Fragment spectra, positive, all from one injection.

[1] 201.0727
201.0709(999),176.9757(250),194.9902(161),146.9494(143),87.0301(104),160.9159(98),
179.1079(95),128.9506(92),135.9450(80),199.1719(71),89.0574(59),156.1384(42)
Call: Reads as inorganic or metal-containing ion. A better scan would help confirm this. It comes off at 2.3 min.

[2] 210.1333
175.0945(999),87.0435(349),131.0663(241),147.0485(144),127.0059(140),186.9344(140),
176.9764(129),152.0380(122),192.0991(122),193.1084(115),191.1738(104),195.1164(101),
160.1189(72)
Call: Best ion formula, uncertain: C8H20NO5+. This spectrum alone may not be enough to confirm it. It comes off at 2.3 min.

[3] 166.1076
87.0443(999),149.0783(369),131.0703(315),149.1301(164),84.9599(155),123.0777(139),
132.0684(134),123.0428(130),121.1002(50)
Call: Ion C6H16NO4+, likely [M+NH4]+ of C6H12O4; structure open. A better scan would help confirm this. It comes off at 2.5 min.
Peak assignments: 87.0443 C4H7O2+ loss of C2H9NO2; 131.0703 C6H11O3+ loss of H2O + NH3

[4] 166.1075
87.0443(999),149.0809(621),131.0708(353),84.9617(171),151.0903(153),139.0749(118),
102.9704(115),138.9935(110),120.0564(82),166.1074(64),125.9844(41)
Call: Ion C6H16NO4+, likely [M+NH4]+ of C6H12O4; structure open. A better scan would help confirm this. It comes off at 2.5 min.
Peak assignments: 87.0443 C4H7O2+ loss of C2H9NO2; 131.0708 C6H11O3+ loss of H2O + NH3; 149.0809 C6H13O4+ loss of NH3; 166.1074 C6H16NO4+ precursor

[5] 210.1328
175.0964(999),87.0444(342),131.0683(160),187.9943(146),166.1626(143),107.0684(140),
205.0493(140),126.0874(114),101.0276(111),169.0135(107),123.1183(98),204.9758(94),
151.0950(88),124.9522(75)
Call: Ion C8H20NO5+, likely [M+NH4]+ of C8H16O5; structure open. A better scan would help confirm this. It comes off at 2.5 min.
Peak assignments: 87.0444 C4H7O2+ loss of C4H13NO3; 175.0964 C8H15O4+ loss of H2O + NH3
Chance of each structure for C8H16O5 [M+NH4]+: 2-[2-[2-(2-hydroxyethoxy)ethoxy]ethoxy]acetaldehyde, O=CCOCCOCCOCCO 0.14; 1,4,7,10-tetraoxacyclododecan-2-ol, OC1COCCOCCOCCO1 0.05; 2-[2-(2-hydroxyethoxy)ethoxy]ethyl acetate, CC(=O)OCCOCCOCCO 0.04; not listed 0.77

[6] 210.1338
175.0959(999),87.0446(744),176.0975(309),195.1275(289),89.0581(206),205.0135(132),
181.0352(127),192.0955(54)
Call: Best ion formula, uncertain: C8H20NO5+. A better scan would help confirm this. It comes off at 2.7 min.
Peak assignments: 87.0446 C4H7O2+ loss of C4H13NO3; 175.0959 C8H15O4+ loss of H2O + NH3

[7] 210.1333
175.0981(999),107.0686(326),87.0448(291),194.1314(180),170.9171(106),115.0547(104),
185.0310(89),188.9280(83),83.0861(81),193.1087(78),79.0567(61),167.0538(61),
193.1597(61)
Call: Best ion formula, uncertain: C8H20NO5+. This spectrum alone may not be enough to confirm it. It comes off at 2.8 min.

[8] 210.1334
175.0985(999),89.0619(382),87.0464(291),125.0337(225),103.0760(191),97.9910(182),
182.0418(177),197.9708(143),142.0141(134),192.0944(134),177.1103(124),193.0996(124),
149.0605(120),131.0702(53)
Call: Best ion formula, uncertain: C8H20NO5+. This spectrum alone may not be enough to confirm it. Much of the strong signal is not assigned to this ion. It comes off at 2.9 min.

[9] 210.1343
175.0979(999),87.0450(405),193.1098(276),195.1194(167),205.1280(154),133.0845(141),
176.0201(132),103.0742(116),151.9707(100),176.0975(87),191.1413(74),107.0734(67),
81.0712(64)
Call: Best ion formula, uncertain: C8H20NO5+. This spectrum alone may not be enough to confirm it. It comes off at 2.9 min.

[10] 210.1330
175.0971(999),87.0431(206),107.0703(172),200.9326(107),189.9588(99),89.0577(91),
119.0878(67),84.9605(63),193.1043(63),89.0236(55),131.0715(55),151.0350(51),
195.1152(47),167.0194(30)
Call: Best ion formula, uncertain: C8H20NO5+. This spectrum alone may not be enough to confirm it. It comes off at 3.0 min.
Peak assignments: 87.0431 C4H7O2+ loss of C4H13NO3; 89.0236 C3H5O3+ loss of C5H15NO2; 107.0703 C4H11O3+ loss of C4H9NO2; 175.0971 C8H15O4+ loss of H2O + NH3
Chance of each structure for C8H16O5 [M+NH4]+: 2-[2-[2-(2-hydroxyethoxy)ethoxy]ethoxy]acetaldehyde, O=CCOCCOCCOCCO 0.12; 1,4,7,10-tetraoxacyclododecan-2-ol, OC1COCCOCCOCCO1 0.04; 2-[2-(2-hydroxyethoxy)ethoxy]ethyl acetate, CC(=O)OCCOCCOCCO 0.04; not listed 0.80

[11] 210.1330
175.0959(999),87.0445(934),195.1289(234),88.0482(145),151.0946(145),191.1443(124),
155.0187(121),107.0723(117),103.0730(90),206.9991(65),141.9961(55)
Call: Best ion formula, uncertain: C8H20NO5+. This spectrum alone may not be enough to confirm it. It comes off at 3.0 min.
Peak assignments: 87.0445 C4H7O2+ loss of C4H13NO3; 175.0959 C8H15O4+ loss of H2O + NH3
Chance of each structure for C8H16O5 [M+NH4]+: 2-[2-[2-(2-hydroxyethoxy)ethoxy]ethoxy]acetaldehyde, O=CCOCCOCCOCCO 0.12; 1,4,7,10-tetraoxacyclododecan-2-ol, OC1COCCOCCOCCO1 0.04; 2-[2-(2-hydroxyethoxy)ethoxy]ethyl acetate, CC(=O)OCCOCCOCCO 0.04; not listed 0.80

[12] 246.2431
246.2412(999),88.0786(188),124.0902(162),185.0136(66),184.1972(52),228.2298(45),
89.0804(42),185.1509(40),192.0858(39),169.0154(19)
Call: Best ion formula, uncertain: C14H32NO2+. It comes off at 3.1 min.

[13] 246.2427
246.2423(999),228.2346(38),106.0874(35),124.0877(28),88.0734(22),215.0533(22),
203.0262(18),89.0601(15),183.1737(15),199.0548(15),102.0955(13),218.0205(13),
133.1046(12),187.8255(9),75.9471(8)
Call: Composition C14H32NO2+; not identified further. It comes off at 3.2 min.

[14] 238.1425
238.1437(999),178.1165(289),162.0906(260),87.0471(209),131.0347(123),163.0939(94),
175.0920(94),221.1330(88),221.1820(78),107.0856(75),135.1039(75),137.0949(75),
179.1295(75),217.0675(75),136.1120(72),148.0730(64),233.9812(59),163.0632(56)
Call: Composition C13H20NO3+; not identified further. A better scan would help confirm this. It comes off at 3.2 min.

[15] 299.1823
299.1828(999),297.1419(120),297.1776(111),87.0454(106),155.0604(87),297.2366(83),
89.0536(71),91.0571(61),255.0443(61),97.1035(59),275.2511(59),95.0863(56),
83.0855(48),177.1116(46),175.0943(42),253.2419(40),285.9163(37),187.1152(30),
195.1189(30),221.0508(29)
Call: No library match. No formula scored well. It comes off at 3.2 min.

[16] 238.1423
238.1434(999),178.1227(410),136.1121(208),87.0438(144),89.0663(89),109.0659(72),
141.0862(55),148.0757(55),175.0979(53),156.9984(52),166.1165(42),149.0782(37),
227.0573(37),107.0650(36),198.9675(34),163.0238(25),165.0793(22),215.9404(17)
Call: Ion C13H20NO3+, likely [M+H]+ of C13H19NO3; structure open. A better scan would help confirm this. It comes off at 3.2 min.
Peak assignments: 87.0438 C4H7O2+ loss of C9H13NO; 136.1121 C9H14N+ loss of C4H6O3; 148.0757 C9H10NO+ loss of C4H10O2; 175.0979 C11H13NO+•; 178.1227 C11H16NO+ loss of C2H4O2; 238.1434 C13H20NO3+ precursor

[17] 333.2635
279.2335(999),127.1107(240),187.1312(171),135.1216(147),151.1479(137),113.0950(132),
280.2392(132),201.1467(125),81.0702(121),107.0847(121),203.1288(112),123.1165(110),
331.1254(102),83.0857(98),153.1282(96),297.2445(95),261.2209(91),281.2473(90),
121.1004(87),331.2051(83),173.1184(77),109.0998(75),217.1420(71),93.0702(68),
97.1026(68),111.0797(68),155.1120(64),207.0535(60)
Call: Ion C18H37O5+, likely [M+H]+ of C18H36O5; structure open. It comes off at 3.4 min.

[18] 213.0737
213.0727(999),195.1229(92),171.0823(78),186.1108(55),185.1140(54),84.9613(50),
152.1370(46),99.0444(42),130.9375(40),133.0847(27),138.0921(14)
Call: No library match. No formula scored well. It comes off at 3.8 min.

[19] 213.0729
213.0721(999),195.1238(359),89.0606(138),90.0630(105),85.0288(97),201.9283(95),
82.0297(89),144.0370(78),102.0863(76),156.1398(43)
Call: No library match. No formula scored well. It comes off at 3.9 min.

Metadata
MS platform: maXis
This injection: run type: blank
Dataset: AMG 500 09202016
